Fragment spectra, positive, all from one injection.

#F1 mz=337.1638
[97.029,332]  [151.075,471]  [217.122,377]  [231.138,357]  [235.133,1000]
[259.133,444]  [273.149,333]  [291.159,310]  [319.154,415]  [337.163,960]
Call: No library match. Formula: undetermined. Neutral losses: H2O to 319.154, CH2O2 to 291.159, CH2O2 + H2O to 273.149. By mass alone: 97.029 C5H5O2+. Observed at 448 s.

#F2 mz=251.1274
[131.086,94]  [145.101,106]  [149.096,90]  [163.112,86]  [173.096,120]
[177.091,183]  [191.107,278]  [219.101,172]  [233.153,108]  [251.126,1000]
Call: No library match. Formula: undetermined. Neutral losses: CH4O to 219.101, C2H4O2 to 191.107. By mass alone: 173.096 C12H13O+, 149.096 C10H13O+, 145.101 C11H13+, 131.086 C10H11+. Observed at 448 s.

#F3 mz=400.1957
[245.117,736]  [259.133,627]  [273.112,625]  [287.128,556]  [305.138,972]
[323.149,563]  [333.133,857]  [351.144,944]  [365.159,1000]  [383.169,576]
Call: Likely formula C19H26O8 ([M+NH4]+, ion C19H30NO8+). Estimated probability 0.97. Observed at 449 s.
Fragment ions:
273.112 = C16H17O4+
287.128 = C17H19O4+
305.138 = C17H21O5+ (loss of C2H9NO3)
333.133 = C18H21O6+ (loss of CH9NO2)
351.144 = C18H23O7+ (loss of CH7NO)

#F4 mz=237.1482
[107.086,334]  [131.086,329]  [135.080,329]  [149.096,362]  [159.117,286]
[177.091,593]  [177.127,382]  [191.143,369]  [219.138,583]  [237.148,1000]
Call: Likely formula C14H20O3 ([M+H]+, ion C14H21O3+). Estimated probability 0.82. Observed at 459 s.
Fragment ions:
107.086 = C8H11+
131.086 = C10H11+
135.080 = C9H11O+
149.096 = C10H13O+ (loss of C4H8O2)
159.117 = C12H15+ (loss of C2H6O3)
177.091 = C11H13O2+ (loss of C3H8O)
177.127 = C12H17O+ (loss of C2H4O2)
191.143 = C13H19O+ (loss of CH2O2)
219.138 = C14H19O2+ (loss of H2O)
237.148 = C14H21O3+ (precursor)
Candidates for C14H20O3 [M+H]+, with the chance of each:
CC(=O)C=C(C)C12OOC(C=C1C)CC2(C)C, p=9%
foedanolide, CCCCC1C(=O)C(C)=C(C)C12CCC(=O)O2, p=4%
not listed, p=87%

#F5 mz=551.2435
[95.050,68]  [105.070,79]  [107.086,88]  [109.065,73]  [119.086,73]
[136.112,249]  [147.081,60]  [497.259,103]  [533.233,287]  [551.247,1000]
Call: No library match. Candidate ion formulas, none certain: C29H41Cl2N2O4+ (score 0.31, explains 100%). By mass alone: 136.112 C9H14N+, 119.086 C9H11+, 109.065 C7H9O+, 107.086 C8H11+, 105.070 C8H9+, 95.050 C6H7O+. Observed at 459 s.

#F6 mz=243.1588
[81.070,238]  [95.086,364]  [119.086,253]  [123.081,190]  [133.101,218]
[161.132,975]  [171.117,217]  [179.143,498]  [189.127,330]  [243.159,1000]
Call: Likely formula C13H22O4 ([M+H]+, ion C13H23O4+). Class: Fatty Acyls. Estimated probability 0.97. Observed at 466 s.
Fragment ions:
81.070 = C6H9+
95.086 = C7H11+
119.086 = C9H11+
123.081 = C8H11O+
161.132 = C12H17+ (loss of CH6O4)
171.117 = C13H15+ (loss of H8O4)
179.143 = C12H19O+ (loss of CH2O2 + H2O)
189.127 = C13H17O+ (loss of 3 H2O)
243.159 = C13H23O4+ (precursor)

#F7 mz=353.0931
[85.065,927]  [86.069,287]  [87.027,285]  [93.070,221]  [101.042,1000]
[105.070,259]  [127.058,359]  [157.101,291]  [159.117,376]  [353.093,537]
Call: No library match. Formula: undetermined. By mass alone: 157.101 C12H13+, 105.070 C8H9+, 93.070 C7H9+, 85.065 C5H9O+. Observed at 477 s.

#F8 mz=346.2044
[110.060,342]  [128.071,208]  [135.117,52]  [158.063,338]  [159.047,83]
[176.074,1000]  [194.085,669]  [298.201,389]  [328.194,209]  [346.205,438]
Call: Best ion formula, uncertain: C17H32NO4S+. Estimated probability 0.87. Observed at 484 s.
Fragment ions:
110.060 = C6H8NO+
128.071 = C6H10NO2+
135.117 = C10H15+
158.063 = C7H12NOS+
159.047 = C7H11O2S+
176.074 = C7H14NO2S+
194.085 = C7H16NO3S+
346.205 = C17H32NO4S+ (precursor)

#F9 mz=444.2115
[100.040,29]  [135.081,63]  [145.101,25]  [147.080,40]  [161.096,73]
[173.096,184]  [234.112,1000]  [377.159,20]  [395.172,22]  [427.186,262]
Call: Likely CC(C)(c1ccc(OCC2CNC(=O)O2)cc1)c1ccc(OCC2CNC(=O)O2)cc1 (C23H26N2O6, [M+NH4]+). Class: Benzene and substituted derivatives. Estimated probability 0.73. Observed at 485 s.
Fragment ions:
135.081 = C9H11O+
161.096 = C11H13O+
173.096 = C12H13O+
234.112 = C13H16NO3+ from *C(C)(C)c1ccc(OCC2CNC(=O)O2)cc1
427.186 = C23H27N2O6+ (loss of NH3)
Candidates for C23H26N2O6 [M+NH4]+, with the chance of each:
CC(C)(c1ccc(OCC2CNC(=O)O2)cc1)c1ccc(OCC2CNC(=O)O2)cc1, p=73%
not listed, p=27%

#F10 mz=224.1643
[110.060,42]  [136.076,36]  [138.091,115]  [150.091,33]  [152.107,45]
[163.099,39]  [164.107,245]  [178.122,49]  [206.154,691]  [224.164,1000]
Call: Likely formula C13H21NO2 ([M+H]+, ion C13H22NO2+). Estimated probability 0.84. Observed at 491 s.
Fragment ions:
110.060 = C6H8NO+
136.076 = C8H10NO+ (loss of C5H12O)
138.091 = C8H12NO+ (loss of C5H10O)
150.091 = C9H12NO+ (loss of C4H10O)
152.107 = C9H14NO+ (loss of C4H8O)
164.107 = C10H14NO+ (loss of C3H8O)
178.122 = C11H16NO+ (loss of C2H6O)
206.154 = C13H20NO+ (loss of H2O)
224.164 = C13H22NO2+ (precursor)

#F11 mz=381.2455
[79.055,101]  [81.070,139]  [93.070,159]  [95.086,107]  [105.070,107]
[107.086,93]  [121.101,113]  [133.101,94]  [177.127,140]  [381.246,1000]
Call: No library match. Formula: undetermined. By mass alone: 121.101 C9H13+, 107.086 C8H11+, 105.070 C8H9+, 95.086 C7H11+, 93.070 C7H9+, 81.070 C6H9+, 79.055 C6H7+. Observed at 498 s.

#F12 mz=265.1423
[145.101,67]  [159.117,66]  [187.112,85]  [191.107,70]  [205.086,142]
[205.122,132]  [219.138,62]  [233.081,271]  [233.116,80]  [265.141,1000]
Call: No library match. Formula: undetermined. Neutral losses: CH4O to 233.116, CH2O2 to 219.138, C2H4O2 to 205.122. By mass alone: 145.101 C11H13+. Observed at 500 s.

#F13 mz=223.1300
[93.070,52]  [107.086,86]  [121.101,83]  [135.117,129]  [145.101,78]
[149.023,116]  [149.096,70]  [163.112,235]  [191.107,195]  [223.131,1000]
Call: Best ion formula, uncertain: C11H20NaO3+. A better scan would help confirm this. Estimated probability 0.77. Observed at 503 s.
Fragment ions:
93.070 = C7H9+
107.086 = C8H11+
121.101 = C9H13+
135.117 = C10H15+ (loss of CH5NaO3)
145.101 = C11H13+ (loss of H7NaO3)
149.096 = C10H13O+ (loss of CH7NaO2)
163.112 = C11H15O+ (loss of H5NaO2)
223.131 = C11H20NaO3+ (precursor)

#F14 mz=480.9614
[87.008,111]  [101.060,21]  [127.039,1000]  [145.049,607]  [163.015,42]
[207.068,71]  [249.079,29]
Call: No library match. Formula: undetermined. By mass alone: 127.039 C6H7O3+, 87.008 C3H3O3+. Observed at 504 s.

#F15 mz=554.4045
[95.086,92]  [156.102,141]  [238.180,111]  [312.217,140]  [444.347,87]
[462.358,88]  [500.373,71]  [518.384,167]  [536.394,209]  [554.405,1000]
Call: Likely formula C31H55NO7 ([M+H]+, ion C31H56NO7+). Estimated probability 0.89. Observed at 507 s.
Fragment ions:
95.086 = C7H11+
156.102 = C8H14NO2+
238.180 = C14H24NO2+
462.358 = C28H48NO4+ (loss of C3H8O3)
554.405 = C31H56NO7+ (precursor)

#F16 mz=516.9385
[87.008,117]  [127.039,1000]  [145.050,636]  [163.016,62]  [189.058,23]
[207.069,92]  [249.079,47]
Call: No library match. Formula: undetermined. By mass alone: 127.039 C6H7O3+, 87.008 C3H3O3+. Observed at 514 s.

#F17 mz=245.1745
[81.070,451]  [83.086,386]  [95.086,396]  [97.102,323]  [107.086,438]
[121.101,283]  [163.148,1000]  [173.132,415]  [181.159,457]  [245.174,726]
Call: Tentatively Brassylic acid, O=C(O)CCCCCCCCCCCC(=O)O or a related isomer (C13H24O4, [M+H]+). Class: Fatty Acyls. Estimated probability 0.62. Observed at 515 s.
Fragment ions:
81.070 = C6H9+
83.086 = C6H11+
95.086 = C7H11+
97.102 = C7H13+
107.086 = C8H11+
121.101 = C9H13+
163.148 = C12H19+ (loss of CH6O4)
173.132 = C13H17+ (loss of H8O4)
181.159 = C12H21O+ (loss of CH2O2 + H2O)
245.174 = C13H25O4+ (precursor)
Candidates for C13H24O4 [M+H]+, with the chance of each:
Brassylic acid, O=C(O)CCCCCCCCCCCC(=O)O, p=62%
not listed, p=38%

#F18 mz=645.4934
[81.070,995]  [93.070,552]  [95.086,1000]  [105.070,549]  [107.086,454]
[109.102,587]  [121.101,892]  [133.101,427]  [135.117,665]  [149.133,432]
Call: Best ion formula, uncertain: C36H69O9+. Another ion of the same compound would help confirm this. Estimated probability 0.77. Observed at 518 s.
Fragment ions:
81.070 = C6H9+
93.070 = C7H9+
95.086 = C7H11+
105.070 = C8H9+
107.086 = C8H11+
109.102 = C8H13+
121.101 = C9H13+
135.117 = C10H15+
149.133 = C11H17+

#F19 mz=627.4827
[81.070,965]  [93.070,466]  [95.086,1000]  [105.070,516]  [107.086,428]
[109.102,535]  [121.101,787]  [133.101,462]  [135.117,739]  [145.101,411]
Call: Likely formula C36H66O8 ([M+H]+, ion C36H67O8+). Estimated probability 0.84. Observed at 518 s.
Fragment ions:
81.070 = C6H9+
93.070 = C7H9+
95.086 = C7H11+
105.070 = C8H9+
107.086 = C8H11+
109.102 = C8H13+
121.101 = C9H13+
135.117 = C10H15+
145.101 = C11H13+

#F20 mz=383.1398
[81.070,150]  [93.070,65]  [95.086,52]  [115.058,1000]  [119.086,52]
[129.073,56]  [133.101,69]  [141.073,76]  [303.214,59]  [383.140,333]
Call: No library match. Formula: undetermined. By mass alone: 119.086 C9H11+, 95.086 C7H11+, 93.070 C7H9+, 81.070 C6H9+. Observed at 530 s.

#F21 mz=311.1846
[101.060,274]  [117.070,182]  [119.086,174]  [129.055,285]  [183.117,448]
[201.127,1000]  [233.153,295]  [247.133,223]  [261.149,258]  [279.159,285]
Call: Likely formula C17H26O5 ([M+H]+, ion C17H27O5+). Estimated probability 0.74. Observed at 532 s.
Fragment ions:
101.060 = C5H9O2+
117.070 = C9H9+
119.086 = C9H11+
129.055 = C6H9O3+
183.117 = C14H15+
201.127 = C14H17O+
233.153 = C15H21O2+ (loss of C2H6O3)
247.133 = C15H19O3+ (loss of C2H8O2)
261.149 = C16H21O3+ (loss of CH6O2)

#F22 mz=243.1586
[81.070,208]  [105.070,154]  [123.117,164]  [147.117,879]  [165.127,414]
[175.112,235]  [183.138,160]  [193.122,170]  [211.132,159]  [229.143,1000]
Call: A weak lead: FA 12:2;O2 methyl ester, C13H22O4, [M+H]+. Estimated probability 0.55. Observed at 534 s.
Fragment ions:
81.070 = C6H9+
105.070 = C8H9+
123.117 = C9H15+
147.117 = C11H15+ (loss of C2H8O4)
165.127 = C11H17O+ (loss of C2H6O3)
175.112 = C12H15O+ (loss of CH8O3)
183.138 = C11H19O2+ (loss of C2H4O2)
193.122 = C12H17O2+ (loss of CH6O2)
211.132 = C12H19O3+ (loss of CH4O)
229.143 = C12H21O4+ (loss of CH2)

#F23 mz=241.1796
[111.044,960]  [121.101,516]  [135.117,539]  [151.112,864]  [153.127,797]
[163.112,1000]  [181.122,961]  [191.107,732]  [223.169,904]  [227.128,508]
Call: Ion formula C14H25O3+; adduct and structure open. A better scan would help confirm this. Estimated probability 0.97. Observed at 548 s.
Fragment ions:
111.044 = C6H7O2+
121.101 = C9H13+
135.117 = C10H15+
151.112 = C10H15O+ (loss of C4H10O2)
153.127 = C10H17O+ (loss of C4H8O2)
163.112 = C11H15O+ (loss of C3H10O2)
181.122 = C11H17O2+ (loss of C3H8O)
223.169 = C14H23O2+ (loss of H2O)

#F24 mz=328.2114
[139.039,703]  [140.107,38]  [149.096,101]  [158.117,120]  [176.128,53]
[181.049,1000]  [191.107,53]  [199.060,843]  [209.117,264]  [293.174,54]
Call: Likely formula C17H26O5 ([M+NH4]+, ion C17H30NO5+). Estimated probability 0.86. Observed at 549 s.
Fragment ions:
139.039 = C7H7O3+
149.096 = C10H13O+
158.117 = C8H16NO2+
176.128 = C8H18NO3+
199.060 = C9H11O5+
209.117 = C12H17O3+

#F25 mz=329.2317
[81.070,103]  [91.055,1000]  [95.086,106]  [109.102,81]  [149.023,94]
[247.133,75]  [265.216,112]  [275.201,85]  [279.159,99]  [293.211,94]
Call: Best ion formula, uncertain: C18H33O5+. Estimated probability 0.81. Observed at 554 s.
Fragment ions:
81.070 = C6H9+
91.055 = C7H7+
95.086 = C7H11+
109.102 = C8H13+
265.216 = C17H29O2+ (loss of CH2O2 + H2O)
275.201 = C18H27O2+ (loss of 3 H2O)

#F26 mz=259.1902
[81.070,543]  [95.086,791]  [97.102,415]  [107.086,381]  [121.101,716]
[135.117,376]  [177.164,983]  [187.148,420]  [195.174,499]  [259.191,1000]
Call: Likely Tetradecanedioic acid, O=C(O)CCCCCCCCCCCCC(=O)O or a close isomer (C14H26O4, [M+H]+). Class: Fatty Acyls. Estimated probability 0.70. Observed at 557 s.
Fragment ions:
81.070 = C6H9+
95.086 = C7H11+
97.102 = C7H13+
107.086 = C8H11+
121.101 = C9H13+
135.117 = C10H15+
177.164 = C13H21+ (loss of CH6O4)
187.148 = C14H19+ (loss of H8O4)
195.174 = C13H23O+ (loss of CH2O2 + H2O)
259.191 = C14H27O4+ (precursor)
Candidates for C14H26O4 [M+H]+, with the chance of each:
Tetradecanedioic acid, O=C(O)CCCCCCCCCCCCC(=O)O, p=70%
not listed, p=30%

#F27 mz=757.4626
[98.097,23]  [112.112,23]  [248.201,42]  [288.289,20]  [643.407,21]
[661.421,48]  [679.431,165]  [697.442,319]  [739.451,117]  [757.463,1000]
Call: Likely formula C42H64N2O10 ([M+H]+, ion C42H65N2O10+). Estimated probability 0.75. Observed at 570 s.
Fragment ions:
98.097 = C6H12N+
112.112 = C7H14N+
248.201 = C16H26NO+
679.431 = C37H61NO10+•
697.442 = C40H61N2O8+ (loss of C2H4O2)
757.463 = C42H65N2O10+ (precursor)

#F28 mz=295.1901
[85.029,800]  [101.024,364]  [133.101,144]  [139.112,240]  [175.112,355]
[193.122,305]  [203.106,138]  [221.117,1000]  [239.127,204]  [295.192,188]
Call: Likely formula C17H26O4 ([M+H]+, ion C17H27O4+). Estimated probability 0.86. Observed at 575 s.
Fragment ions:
85.029 = C4H5O2+
101.024 = C4H5O3+
139.112 = C9H15O+
175.112 = C12H15O+
193.122 = C12H17O2+
221.117 = C13H17O3+ (loss of C4H10O)
295.192 = C17H27O4+ (precursor)

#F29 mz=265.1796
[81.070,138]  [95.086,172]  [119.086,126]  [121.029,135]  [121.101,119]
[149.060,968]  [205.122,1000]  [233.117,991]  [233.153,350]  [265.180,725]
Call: Likely formula C16H24O3 ([M+H]+, ion C16H25O3+). Estimated probability 0.84. Observed at 577 s.
Fragment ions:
81.070 = C6H9+
95.086 = C7H11+
119.086 = C9H11+
121.029 = C7H5O2+
121.101 = C9H13+
149.060 = C9H9O2+
205.122 = C13H17O2+ (loss of C3H8O)
265.180 = C16H25O3+ (precursor)

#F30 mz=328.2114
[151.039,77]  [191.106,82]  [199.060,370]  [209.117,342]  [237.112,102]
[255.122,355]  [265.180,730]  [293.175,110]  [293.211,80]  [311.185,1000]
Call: Likely formula C17H26O5 ([M+NH4]+, ion C17H30NO5+). Estimated probability 0.94. Observed at 583 s.
Fragment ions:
151.039 = C8H7O3+
199.060 = C9H11O5+
209.117 = C12H17O3+
255.122 = C13H19O5+ (loss of C4H11N)
265.180 = C16H25O3+ (loss of CH5NO2)
293.175 = C17H25O4+ (loss of H2O + NH3)

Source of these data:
Source given for the study: environmental samples
MS platform: Q Exactive
Dose: 0 ng
Treatment: xenobiotic mix spike
Time: 20 h
Setting: coastal seawater pier
Storage ph: 2
Material: seawater extracted on PPL resin
Study: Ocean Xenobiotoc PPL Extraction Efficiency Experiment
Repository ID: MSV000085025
